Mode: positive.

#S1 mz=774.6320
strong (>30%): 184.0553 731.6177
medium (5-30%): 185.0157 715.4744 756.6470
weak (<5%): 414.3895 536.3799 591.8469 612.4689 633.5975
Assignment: Ion formula C44H89NO7P+; adduct and structure open. A better scan would help confirm this. Retention 59.1 min.

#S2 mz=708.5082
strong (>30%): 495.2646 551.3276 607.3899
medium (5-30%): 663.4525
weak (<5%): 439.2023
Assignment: Losses from the precursor: C2H7N to 663.4525. Candidate ion formulas, none certain: C44H71NO4P+ 0.12. Retention 59.1 min.

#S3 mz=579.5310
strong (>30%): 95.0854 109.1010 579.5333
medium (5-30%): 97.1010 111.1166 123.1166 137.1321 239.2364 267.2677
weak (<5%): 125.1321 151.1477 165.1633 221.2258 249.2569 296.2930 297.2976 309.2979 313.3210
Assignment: Tentative composition C37H71O4+. Retention 59.2 min.
Peaks:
- 95.0854 C7H11+
- 97.1010 C7H13+
- 109.1010 C8H13+
- 111.1166 C8H15+
- 123.1166 C9H15+
- 125.1321 C9H17+
- 137.1321 C10H17+
- 151.1477 C11H19+
- 165.1633 C12H21+
- 221.2258 C16H29+
- 239.2364 C16H31O+
- 249.2569 C18H33+
- 267.2677 C18H35O+
- 579.5333 C37H71O4+ (precursor)

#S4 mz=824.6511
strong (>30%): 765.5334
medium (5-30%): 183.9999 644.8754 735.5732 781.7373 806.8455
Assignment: Tentative composition C48H91NO7P+. A better scan would help confirm this. Retention 59.2 min.

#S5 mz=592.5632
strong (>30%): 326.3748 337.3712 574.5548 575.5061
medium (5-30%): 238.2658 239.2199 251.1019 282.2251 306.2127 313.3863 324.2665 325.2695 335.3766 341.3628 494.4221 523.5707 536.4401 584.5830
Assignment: Tentative composition C38H74NO3+. Retention 59.3 min.

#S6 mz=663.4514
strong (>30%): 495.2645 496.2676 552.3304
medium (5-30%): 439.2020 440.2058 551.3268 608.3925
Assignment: [M+H]+ of C42H63O4P, probably Tris(2,4-di-tert-butylphenyl)phosphate, CC(C)(C)c1ccc(OP(=O)(Oc2ccc(C(C)(C)C)cc2C(C)(C)C)Oc2ccc(C(C)(C)C)cc2C(C)(C)C)c(C(C)(C)C)c1. Much of the strong signal is not assigned to this ion. Retention 59.3 min.

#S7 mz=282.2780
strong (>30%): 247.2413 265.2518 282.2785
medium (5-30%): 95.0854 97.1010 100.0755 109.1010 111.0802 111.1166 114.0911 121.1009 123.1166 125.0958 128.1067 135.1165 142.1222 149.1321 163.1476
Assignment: Tentatively the lipid FA 18:1 amide (C18H35NO, [M+H]+). (p = 0.53). Retention 59.4 min.
Peaks:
- 95.0854 C7H11+
- 97.1010 C7H13+
- 100.0755 C5H10NO+
- 109.1010 C8H13+
- 111.0802 C7H11O+
- 111.1166 C8H15+
- 114.0911 C6H12NO+
- 121.1009 C9H13+
- 123.1166 C9H15+
- 125.0958 C8H13O+
- 128.1067 C7H14NO+
- 135.1165 C10H15+
- 142.1222 C8H16NO+
- 149.1321 C11H17+
- 247.2413 C18H31+ loss of H2O + NH3
- 265.2518 C18H33O+ loss of NH3
- 282.2785 C18H36NO+ (precursor)

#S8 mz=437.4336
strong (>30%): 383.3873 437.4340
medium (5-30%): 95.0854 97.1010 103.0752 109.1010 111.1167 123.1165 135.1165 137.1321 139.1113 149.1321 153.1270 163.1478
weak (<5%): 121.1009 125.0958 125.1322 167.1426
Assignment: Tentative composition C29H57O2+. This ion alone may not settle the call. (p = 0.59). Retention 59.4 min.
Peaks:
- 95.0854 C7H11+
- 97.1010 C7H13+
- 103.0752 C5H11O2+
- 109.1010 C8H13+
- 111.1167 C8H15+
- 121.1009 C9H13+
- 123.1165 C9H15+
- 125.0958 C8H13O+
- 125.1322 C9H17+
- 135.1165 C10H15+
- 137.1321 C10H17+
- 139.1113 C9H15O+
- 149.1321 C11H17+
- 153.1270 C10H17O+
- 163.1478 C12H19+
- 167.1426 C11H19O+
- 383.3873 C25H51O2+ loss of C4H6
- 437.4340 C29H57O2+ (precursor)

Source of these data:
Sample origin: Mus musculus
Acquired on: LTQ Orbitrap Velos
Method: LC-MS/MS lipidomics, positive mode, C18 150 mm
Material: brain cortex
Extract: MPLEx chloroform/methanol, lipid phase
Time: 6 days
Treatment: West Nile virus E218A mutant
Strain: C57BL/6J
Data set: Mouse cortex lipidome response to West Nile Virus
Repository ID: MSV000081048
